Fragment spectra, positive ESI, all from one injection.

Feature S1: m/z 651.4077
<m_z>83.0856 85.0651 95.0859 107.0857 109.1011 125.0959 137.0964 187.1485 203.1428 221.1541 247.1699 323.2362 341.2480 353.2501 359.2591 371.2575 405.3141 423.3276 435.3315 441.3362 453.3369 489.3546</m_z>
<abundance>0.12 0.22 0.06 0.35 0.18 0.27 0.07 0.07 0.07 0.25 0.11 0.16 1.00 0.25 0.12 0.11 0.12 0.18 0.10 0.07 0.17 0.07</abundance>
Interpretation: Ion C36H59O10+, likely [M+H]+ of C36H58O10; structure open. RT 3.7 min.
Annotated peaks: 83.0856 = C6H11+; 85.0651 = C5H9O+; 95.0859 = C7H11+; 107.0857 = C8H11+; 109.1011 = C8H13+; 125.0959 = C8H13O+; 137.0964 = C9H13O+; 187.1485 = C14H19+; 203.1428 = C14H19O+; 221.1541 = C14H21O2+; 247.1699 = C16H23O2+; 323.2362 = C23H31O+; 341.2480 = C23H33O2+; 359.2591 = C23H35O3+; 371.2575 = C24H35O3+; 423.3276 = C29H43O2+; 435.3315 = C23H47O7+; 441.3362 = C29H45O3+; 453.3369 = C30H45O3+

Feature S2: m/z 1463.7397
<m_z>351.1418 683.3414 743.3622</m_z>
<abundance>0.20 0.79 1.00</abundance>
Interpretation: Tentative composition C76H112NaO26+. Much of the strong signal is not assigned to this ion. RT 3.7 min.

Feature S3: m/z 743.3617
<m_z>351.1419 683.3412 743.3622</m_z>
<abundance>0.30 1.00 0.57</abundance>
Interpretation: [M+Na]+ of C38H56O13; probably Cucurbitacin B 2-O-beta-D-glucoside, CC(=O)OC(C)(C)C=CC(=O)C(C)(O)C1C(O)CC2(C)C3CC=C4C(CC(OC5OC(CO)C(O)C(O)C5O)C(=O)C4(C)C)C3(C)C(=O)CC12C or a near isomer. RT 3.7 min.
Annotated peaks: 351.1419 = C16H24NaO7+; 683.3412 = C36H52NaO11+ (C2H4O2 lost); 743.3622 = precursor
Structure candidates for C38H56O13 [M+Na]+, most likely first: 0.49 Cucurbitacin B 2-O-beta-D-glucoside, CC(=O)OC(C)(C)C=CC(=O)C(C)(O)C1C(O)CC2(C)C3CC=C4C(CC(OC5OC(CO)C(O)C(O)C5O)C(=O)C4(C)C)C3(C)C(=O)CC12C; 0.05 CC(=O)OC(C)(C)C=CC(=O)C(C)(O)C1C(OC2OC(CO)C(O)C(O)C2O)CC2(C)C3CC=C4C(CC(O)C(=O)C4(C)C)C3(C)C(=O)CC12C; 0.05 CC(=O)OC(C)(C)C=CC(=O)C(C)(O)C1C(O)CC2(C)C3CC=C4C(CC5OC6OC(CO)C(O)C(O)C6OC5(O)C4(C)C)C3(C)C(=O)CC12C; 0.41 not listed

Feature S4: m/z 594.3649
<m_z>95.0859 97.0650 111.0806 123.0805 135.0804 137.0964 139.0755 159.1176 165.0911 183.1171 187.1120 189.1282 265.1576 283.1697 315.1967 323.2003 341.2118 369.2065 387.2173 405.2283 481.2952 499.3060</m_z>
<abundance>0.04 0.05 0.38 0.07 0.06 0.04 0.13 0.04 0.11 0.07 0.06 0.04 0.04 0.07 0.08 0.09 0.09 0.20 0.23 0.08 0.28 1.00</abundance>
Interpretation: [M+NH4]+ of C32H48O9; a weak lead is CC(=O)OC(C)(C)C=CC(=O)C(C)(O)C1C(O)CC2(C)C3C(O)C=C4C(CC(O)C(O)C4(C)C)C3(C)C(=O)CC12C or something close to it. RT 3.7 min.
Annotated peaks: 95.0859 = C7H11+; 97.0650 = C6H9O+; 111.0806 = C7H11O+; 123.0805 = C8H11O+; 135.0804 = C9H11O+; 137.0964 = C9H13O+; 139.0755 = C8H11O2+; 159.1176 = C12H15+; 165.0911 = C10H13O2+; 183.1171 = C14H15+; 187.1120 = C13H15O+; 189.1282 = C13H17O+; 283.1697 = C19H23O2+; 315.1967 = C20H27O3+; 323.2003 = C22H27O2+; 341.2118 = C22H29O3+; 387.2173 = C23H31O5+; 405.2283 = C23H33O6+; 481.2952 = C30H41O5+; 499.3060 = C30H43O6+ (C2H9NO3 lost)
Structure candidates for C32H48O9 [M+NH4]+, most likely first: 0.34 CC(=O)OC(C)(C)C=CC(=O)C(C)(O)C1C(O)CC2(C)C3C(O)C=C4C(CC(O)C(O)C4(C)C)C3(C)C(=O)CC12C; 0.05 CC(=O)OC1C(C(C)(O)C(=O)C=CC(C)(C)O)C2(C)CC(=O)C3(C)C4CC(O)C(O)C(C)(C)C4=CCC3C2(C)C1O; 0.04 CC(=O)OC(C)(C)C=CC(=O)C(C)(O)C1C(O)CC2(C)C3CC=C(C(C)C)C(CC(=O)CO)C3(CO)C(=O)CC12C; 0.04 CC(=O)OC1C(O)C(C(C)(O)C(=O)C=CC(C)(C)O)C2(C)CC(=O)C3(C)C4CC(O)C(O)C(C)(C)C4=CCC3C12C; 0.53 not listed

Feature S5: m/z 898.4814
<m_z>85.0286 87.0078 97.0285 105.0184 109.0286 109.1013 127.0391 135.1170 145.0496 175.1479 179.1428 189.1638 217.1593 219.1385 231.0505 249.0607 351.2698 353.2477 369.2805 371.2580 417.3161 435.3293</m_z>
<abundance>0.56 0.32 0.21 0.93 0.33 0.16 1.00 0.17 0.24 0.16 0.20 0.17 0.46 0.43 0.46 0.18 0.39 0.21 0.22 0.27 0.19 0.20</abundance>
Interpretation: Ion C45H72NO17+, likely [M+NH4]+ of C45H68O17; structure open. RT 3.8 min.
Annotated peaks: 85.0286 = C4H5O2+; 87.0078 = C3H3O3+; 97.0285 = C5H5O2+; 105.0184 = C3H5O4+; 109.0286 = C6H5O2+; 109.1013 = C8H13+; 127.0391 = C6H7O3+; 135.1170 = C10H15+; 145.0496 = C6H9O4+; 175.1479 = C13H19+; 179.1428 = C12H19O+; 189.1638 = C14H21+; 217.1593 = C15H21O+; 219.1385 = C14H19O2+; 231.0505 = C9H11O7+; 249.0607 = C9H13O8+; 351.2698 = C25H35O+; 353.2477 = C24H33O2+; 369.2805 = C25H37O2+; 371.2580 = C24H35O3+; 417.3161 = C30H41O+

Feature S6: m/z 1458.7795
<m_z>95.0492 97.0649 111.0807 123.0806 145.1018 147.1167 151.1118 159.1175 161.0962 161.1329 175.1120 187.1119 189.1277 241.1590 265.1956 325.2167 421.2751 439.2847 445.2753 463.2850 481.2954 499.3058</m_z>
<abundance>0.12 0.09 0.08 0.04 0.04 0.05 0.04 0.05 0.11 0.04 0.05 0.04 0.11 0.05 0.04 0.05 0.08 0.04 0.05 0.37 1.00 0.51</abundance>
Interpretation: [2M+NH4]+ of C38H56O13; a weak lead is Cucurbitacin B 2-O-beta-D-glucoside, CC(=O)OC(C)(C)C=CC(=O)C(C)(O)C1C(O)CC2(C)C3CC=C4C(CC(OC5OC(CO)C(O)C(O)C5O)C(=O)C4(C)C)C3(C)C(=O)CC12C or something close to it. Likely class: Steroids and steroid derivatives. This ion alone may not settle the call. RT 3.7 min.
Annotated peaks: 95.0492 = C6H7O+; 97.0649 = C6H9O+; 111.0807 = C7H11O+; 123.0806 = C8H11O+; 147.1167 = C11H15+; 151.1118 = C10H15O+; 159.1175 = C12H15+; 161.0962 = C11H13O+; 161.1329 = C12H17+; 175.1120 = C12H15O+; 187.1119 = C13H15O+; 189.1277 = C13H17O+; 241.1590 = C17H21O+; 265.1956 = C20H25+; 325.2167 = C22H29O2+; 421.2751 = C28H37O3+; 439.2847 = C28H39O4+; 445.2753 = C30H37O3+; 463.2850 = C30H39O4+; 481.2954 = C30H41O5+; 499.3058 = C30H43O6+

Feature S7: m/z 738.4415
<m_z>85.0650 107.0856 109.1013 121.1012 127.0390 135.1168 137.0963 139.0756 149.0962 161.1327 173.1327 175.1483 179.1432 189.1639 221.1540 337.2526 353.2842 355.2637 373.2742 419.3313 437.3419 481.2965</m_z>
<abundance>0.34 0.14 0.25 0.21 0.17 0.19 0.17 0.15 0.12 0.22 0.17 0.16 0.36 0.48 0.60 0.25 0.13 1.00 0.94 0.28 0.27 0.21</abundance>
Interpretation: Low-mass fragments fit 173.1327 C13H17+, 161.1327 C12H17+, 149.0962 C10H13O+, 137.0963 C9H13O+, 135.1168 C10H15+, 127.0390 C6H7O3+, 121.1012 C9H13+, 109.1013 C8H13+, 107.0856 C8H11+, 85.0650 C5H9O+. Ranked ion formulas (unconfirmed): C39H64NO12+ (score 0.18, explains 96%). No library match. RT 3.8 min.

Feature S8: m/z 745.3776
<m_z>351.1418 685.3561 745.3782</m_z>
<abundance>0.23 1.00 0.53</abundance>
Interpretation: [M+Na]+ of C38H58O13; probably Arvenin II, CC(=O)OC(C)(C)CCC(=O)C(C)(O)C1C(O)CC2(C)C3CC=C4C(CC(OC5OC(CO)C(O)C(O)C5O)C(=O)C4(C)C)C3(C)C(=O)CC12C or a near isomer. Likely class: Steroids and steroid derivatives. RT 3.8 min.
Annotated peaks: 351.1418 = C16H24NaO7+; 685.3561 = C36H54NaO11+ (C2H4O2 lost); 745.3782 = precursor
Structure candidates for C38H58O13 [M+Na]+, most likely first: 0.45 Arvenin II, CC(=O)OC(C)(C)CCC(=O)C(C)(O)C1C(O)CC2(C)C3CC=C4C(CC(OC5OC(CO)C(O)C(O)C5O)C(=O)C4(C)C)C3(C)C(=O)CC12C; 0.55 not listed

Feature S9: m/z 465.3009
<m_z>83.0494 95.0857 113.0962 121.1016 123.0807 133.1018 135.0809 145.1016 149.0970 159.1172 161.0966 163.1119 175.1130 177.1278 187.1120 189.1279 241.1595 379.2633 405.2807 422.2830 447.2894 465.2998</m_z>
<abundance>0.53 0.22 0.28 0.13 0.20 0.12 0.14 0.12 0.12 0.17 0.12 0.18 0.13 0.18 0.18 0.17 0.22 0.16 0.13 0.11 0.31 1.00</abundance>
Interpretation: [M+H-2H2O]+ of C30H44O6; a weak lead is CC(C)C=CC(=O)C(C)(O)C1C(O)CC2(C)C3CC=C4C(CC(O)C(=O)C4(C)C)C3(C)C(=O)CC12C or something close to it. RT 3.7 min.
Annotated peaks: 83.0494 = C5H7O+; 95.0857 = C7H11+; 113.0962 = C7H13O+; 121.1016 = C9H13+; 123.0807 = C8H11O+; 133.1018 = C10H13+; 135.0809 = C9H11O+; 145.1016 = C11H13+; 149.0970 = C10H13O+; 159.1172 = C12H15+; 161.0966 = C11H13O+; 163.1119 = C11H15O+; 177.1278 = C12H17O+; 187.1120 = C13H15O+; 189.1279 = C13H17O+; 241.1595 = C17H21O+; 379.2633 = C26H35O2+ (C4H6O2 lost); 405.2807 = C28H37O2+ (C2H4O2 lost); 422.2830 = C28H38O3+•; 447.2894 = C30H39O3+ (H2O lost); 465.2998 = precursor

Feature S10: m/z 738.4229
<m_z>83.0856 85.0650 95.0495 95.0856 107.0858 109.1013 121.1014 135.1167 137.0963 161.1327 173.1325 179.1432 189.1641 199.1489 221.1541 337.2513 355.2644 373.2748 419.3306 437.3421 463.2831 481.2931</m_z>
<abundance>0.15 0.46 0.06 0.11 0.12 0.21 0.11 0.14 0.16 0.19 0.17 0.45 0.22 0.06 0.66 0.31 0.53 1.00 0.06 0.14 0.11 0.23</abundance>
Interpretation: Low-mass fragments fit 173.1325 C13H17+, 161.1327 C12H17+, 137.0963 C9H13O+, 135.1167 C10H15+, 121.1014 C9H13+, 109.1013 C8H13+, 107.0858 C8H11+, 95.0856 C7H11+, 95.0495 C6H7O+, 85.0650 C5H9O+, 83.0856 C6H11+. Formula: undetermined. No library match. RT 3.9 min.

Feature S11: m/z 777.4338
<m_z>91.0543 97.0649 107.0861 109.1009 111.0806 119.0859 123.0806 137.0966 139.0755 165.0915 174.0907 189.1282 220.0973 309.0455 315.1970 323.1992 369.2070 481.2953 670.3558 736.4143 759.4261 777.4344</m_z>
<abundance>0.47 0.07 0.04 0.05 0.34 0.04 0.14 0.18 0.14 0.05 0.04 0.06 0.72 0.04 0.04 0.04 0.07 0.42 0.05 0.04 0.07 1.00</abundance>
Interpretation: Low-mass fragments fit 165.0915 C10H13O2+, 137.0966 C9H13O+, 123.0806 C8H11O+, 119.0859 C9H11+, 111.0806 C7H11O+, 109.1009 C8H13+, 107.0861 C8H11+, 97.0649 C6H9O+, 91.0543 C7H7+. Possible markers: 91.0543 (benzyl or tropylium). Formula: undetermined. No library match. RT 3.9 min.

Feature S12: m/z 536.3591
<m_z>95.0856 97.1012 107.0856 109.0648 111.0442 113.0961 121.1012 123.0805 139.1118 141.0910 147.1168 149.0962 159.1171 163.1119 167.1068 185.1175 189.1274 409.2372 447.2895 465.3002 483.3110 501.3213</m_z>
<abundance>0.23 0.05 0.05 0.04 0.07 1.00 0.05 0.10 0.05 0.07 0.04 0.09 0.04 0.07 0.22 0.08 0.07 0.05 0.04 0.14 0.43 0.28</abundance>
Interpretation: [M+NH4]+ of C30H46O7; best candidate, uncertain: Cucurbitacin R, CC(C)(O)CCC(=O)C(C)(O)C1C(O)CC2(C)C3CC=C4C(CC(O)C(=O)C4(C)C)C3(C)C(=O)CC12C. Likely class: Steroids and steroid derivatives. RT 3.7 min.
Annotated peaks: 95.0856 = C7H11+; 97.1012 = C7H13+; 107.0856 = C8H11+; 111.0442 = C6H7O2+; 113.0961 = C7H13O+; 121.1012 = C9H13+; 123.0805 = C8H11O+; 139.1118 = C9H15O+; 141.0910 = C8H13O2+; 147.1168 = C11H15+; 149.0962 = C10H13O+; 163.1119 = C11H15O+; 167.1068 = C10H15O2+; 185.1175 = C10H17O3+; 189.1274 = C13H17O+; 465.3002 = C30H41O4+ (H9NO3 lost); 483.3110 = C30H43O5+ (2 H2O + NH3 lost); 501.3213 = C30H45O6+ (H2O + NH3 lost)
Structure candidates for C30H46O7 [M+NH4]+, most likely first: 0.55 Cucurbitacin R, CC(C)(O)CCC(=O)C(C)(O)C1C(O)CC2(C)C3CC=C4C(CC(O)C(=O)C4(C)C)C3(C)C(=O)CC12C; 0.45 not listed

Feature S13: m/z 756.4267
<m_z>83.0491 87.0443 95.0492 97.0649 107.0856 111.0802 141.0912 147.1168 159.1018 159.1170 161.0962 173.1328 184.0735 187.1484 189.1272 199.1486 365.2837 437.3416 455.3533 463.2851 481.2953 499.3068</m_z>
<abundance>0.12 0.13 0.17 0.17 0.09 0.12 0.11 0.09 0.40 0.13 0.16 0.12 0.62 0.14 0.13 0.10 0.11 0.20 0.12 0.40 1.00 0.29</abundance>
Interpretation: Low-mass fragments fit 173.1328 C13H17+, 159.1170 C12H15+, 159.1018 C8H15O3+, 147.1168 C11H15+, 141.0912 C8H13O2+, 111.0802 C7H11O+, 107.0856 C8H11+, 97.0649 C6H9O+, 95.0492 C6H7O+, 87.0443 C4H7O2+, 83.0491 C5H7O+. Ranked ion formulas (unconfirmed): C49H58NO6+ (score 0.33, explains 100%). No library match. RT 3.7 min.

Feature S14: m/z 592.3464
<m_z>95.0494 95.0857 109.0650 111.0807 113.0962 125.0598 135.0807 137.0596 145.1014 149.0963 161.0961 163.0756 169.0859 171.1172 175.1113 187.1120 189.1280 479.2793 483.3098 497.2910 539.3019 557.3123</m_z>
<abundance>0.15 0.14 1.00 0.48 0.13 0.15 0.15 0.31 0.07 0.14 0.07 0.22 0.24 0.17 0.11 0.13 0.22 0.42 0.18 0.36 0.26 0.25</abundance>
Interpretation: Ion C32H50NO9+, likely [M+NH4]+ of C32H46O9; structure open. RT 3.8 min.
Annotated peaks: 95.0494 = C6H7O+; 95.0857 = C7H11+; 109.0650 = C7H9O+; 111.0807 = C7H11O+; 113.0962 = C7H13O+; 125.0598 = C7H9O2+; 135.0807 = C9H11O+; 137.0596 = C8H9O2+; 145.1014 = C11H13+; 149.0963 = C10H13O+; 161.0961 = C11H13O+; 163.0756 = C10H11O2+; 169.0859 = C9H13O3+; 171.1172 = C13H15+; 175.1113 = C12H15O+; 187.1120 = C13H15O+; 189.1280 = C13H17O+; 479.2793 = C30H39O5+; 483.3098 = C30H43O5+; 497.2910 = C30H41O6+ (C2H9NO3 lost); 539.3019 = C32H43O7+ (2 H2O + NH3 lost); 557.3123 = C32H45O8+ (H2O + NH3 lost)

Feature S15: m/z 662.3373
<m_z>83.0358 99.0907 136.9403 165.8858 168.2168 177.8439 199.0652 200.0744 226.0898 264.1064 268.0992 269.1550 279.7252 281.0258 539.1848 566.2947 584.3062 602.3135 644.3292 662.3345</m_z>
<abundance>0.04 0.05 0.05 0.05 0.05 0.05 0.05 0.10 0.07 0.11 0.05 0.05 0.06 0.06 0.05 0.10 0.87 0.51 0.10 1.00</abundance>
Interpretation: Tentative composition C35H52NO9S+. RT 3.6 min.
Annotated peaks: 200.0744 = C9H14NO2S+; 226.0898 = C11H16NO2S+; 264.1064 = C14H18NO2S+; 269.1550 = C18H21O2+; 281.0258 = C16H9O3S+; 566.2947 = C33H44NO5S+ (C2H8O4 lost); 584.3062 = C33H46NO6S+ (C2H6O3 lost); 602.3135 = C33H48NO7S+ (C2H4O2 lost); 662.3345 = precursor

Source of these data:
Species: Cucumis melo and Bacillus subtilis
MS platform: Q Exactive
Preparation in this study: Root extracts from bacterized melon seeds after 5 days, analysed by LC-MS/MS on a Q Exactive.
Sample metadata: time: 5 days; setting: root position: inicio; material: seed root
Project: Bacterized roots 3
Repository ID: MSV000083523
